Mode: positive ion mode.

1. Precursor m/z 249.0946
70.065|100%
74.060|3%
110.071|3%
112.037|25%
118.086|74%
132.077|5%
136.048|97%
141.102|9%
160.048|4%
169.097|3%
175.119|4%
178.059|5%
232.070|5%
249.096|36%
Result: Small ions: 141.102 C7H13N2O+, 118.086 C5H12NO2+, 70.065 C4H8N+. Eluted at 0.6 min.

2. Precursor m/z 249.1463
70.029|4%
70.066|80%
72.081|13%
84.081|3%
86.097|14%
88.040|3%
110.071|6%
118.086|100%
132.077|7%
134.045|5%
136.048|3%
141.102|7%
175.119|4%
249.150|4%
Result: Small ions: 141.102 C7H13N2O+, 118.086 C5H12NO2+, 86.097 C5H12N+, 72.081 C4H10N+, 70.066 C4H8N+. Eluted at 0.6 min.

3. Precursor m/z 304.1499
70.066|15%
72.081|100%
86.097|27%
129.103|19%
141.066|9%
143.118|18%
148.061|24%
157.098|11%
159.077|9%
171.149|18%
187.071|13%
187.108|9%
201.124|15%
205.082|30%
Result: Fragment formulas: 205.082 C7H13N2O5+, 86.097 C5H12N+, 72.081 C4H10N+. [M+H]+ of C12H21N3O6; a weak lead is Val-Gly-Glu, CC(C)C(N)C(=O)NCC(=O)NC(CCC(=O)O)C(=O)O or something close to it. Eluted at 0.7 min.
Structure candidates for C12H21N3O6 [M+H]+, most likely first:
Val-Gly-Glu, CC(C)C(N)C(=O)NCC(=O)NC(CCC(=O)O)C(=O)O: 0.62
Val-Glu-Gly, CC(C)C(N)C(=O)NC(CCC(=O)O)C(=O)NCC(=O)O: 0.03
not listed: 0.35

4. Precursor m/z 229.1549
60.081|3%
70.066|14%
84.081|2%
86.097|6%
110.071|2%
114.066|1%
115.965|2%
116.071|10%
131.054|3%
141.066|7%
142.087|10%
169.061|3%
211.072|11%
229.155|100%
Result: Assigned ions: 142.087 C7H12NO2+, 141.066 C6H9N2O2+, 116.071 C5H10NO2+, 70.066 C4H8N+. Ion C11H21N2O3+, likely [M+H]+ of C11H20N2O3; structure open. Eluted at 0.7 min.

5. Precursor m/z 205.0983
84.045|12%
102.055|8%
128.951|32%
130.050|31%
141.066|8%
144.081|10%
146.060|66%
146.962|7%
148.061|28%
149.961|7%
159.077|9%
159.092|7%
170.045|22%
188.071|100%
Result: Neutral losses: NH3 to 188.071. Peaks explained: 188.071 C11H10NO2+, 146.060 C9H8NO+. Likely Tryptophan, NC(Cc1c[nH]c2ccccc12)C(=O)O (C11H12N2O2, [M+H]+). Eluted at 0.8 min.
Structure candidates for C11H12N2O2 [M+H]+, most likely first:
Tryptophan, NC(Cc1c[nH]c2ccccc12)C(=O)O: 0.79
not listed: 0.21

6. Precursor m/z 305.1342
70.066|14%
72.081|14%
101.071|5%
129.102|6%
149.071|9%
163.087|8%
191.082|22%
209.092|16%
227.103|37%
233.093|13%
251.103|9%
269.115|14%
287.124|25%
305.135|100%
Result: Neutral losses: H2O to 287.124, 3 H2O to 251.103, C6H8O6 to 129.102. Fragment formulas: 287.124 C12H19N2O6+, 227.103 C10H15N2O4+. [M+H]+ of C12H20N2O7; a weak lead is Deoxyfructosazine, OCC(O)C(O)Cc1cnc(C(O)C(O)C(O)CO)cn1 or something close to it. Eluted at 0.8 min.
Structure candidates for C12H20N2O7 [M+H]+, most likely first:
Deoxyfructosazine, OCC(O)C(O)Cc1cnc(C(O)C(O)C(O)CO)cn1: 0.11
OCC(O)C(O)Cc1cncc(C(O)C(O)C(O)CO)n1: 0.10
not listed: 0.79

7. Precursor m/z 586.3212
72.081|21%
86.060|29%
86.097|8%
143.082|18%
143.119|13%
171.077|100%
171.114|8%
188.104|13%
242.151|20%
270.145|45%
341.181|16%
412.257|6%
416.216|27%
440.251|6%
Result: Ion C25H44N7O9+, likely [M+H]+ of C25H43N7O9; structure open. This scan alone may not settle the call. Eluted at 3.5 min.

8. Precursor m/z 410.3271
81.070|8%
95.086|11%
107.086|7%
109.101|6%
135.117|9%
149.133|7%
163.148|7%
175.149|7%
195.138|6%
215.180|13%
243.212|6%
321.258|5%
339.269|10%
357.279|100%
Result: Fragment formulas: 357.279 C24H37O2+, 339.269 C24H35O+, 215.180 C16H23+, 135.117 C10H15+, 95.086 C7H11+, 81.070 C6H9+. [M+NH4]+ of C24H40O4; probably Deoxycholic acid, CC(CCC(=O)O)C1CCC2C3CCC4CC(O)CCC4(C)C3CC(O)C12C or a near isomer. Class: Steroids and steroid derivatives. Eluted at 10.7 min.
Structure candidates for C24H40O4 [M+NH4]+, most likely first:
Deoxycholic acid, CC(CCC(=O)O)C1CCC2C3CCC4CC(O)CCC4(C)C3CC(O)C12C: 0.40
Hyodeoxycholic acid, CC(CCC(=O)O)C1CCC2C3CC(O)C4CC(O)CCC4(C)C3CCC12C: 0.08
ChenoDeoxyCholic acid, CC(CCC(=O)O)C1CCC2C3C(O)CC4CC(O)CCC4(C)C3CCC12C: 0.08
CC(CCC(=O)O)C1CCC2C3CCC4CC(O)CCC4(C)C3C(O)CC12C: 0.04
11beta,12beta-Dihydroxy-5beta-cholan-24-oic Acid, CC(CCC(=O)O)C1CCC2C3CCC4CCCCC4(C)C3C(O)C(O)C12C: 0.04
not listed: 0.36

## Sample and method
Instrument: Q Exactive
Preparation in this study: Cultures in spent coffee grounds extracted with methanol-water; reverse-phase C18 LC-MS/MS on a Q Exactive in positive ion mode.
Time: 8 days
Material: spent coffee grounds
Extract: methanol-water 4:1
Run type: medium control
Method: C18 positive mode Q Exactive
Project: Paenibacillus in spent coffee grounds
Accession: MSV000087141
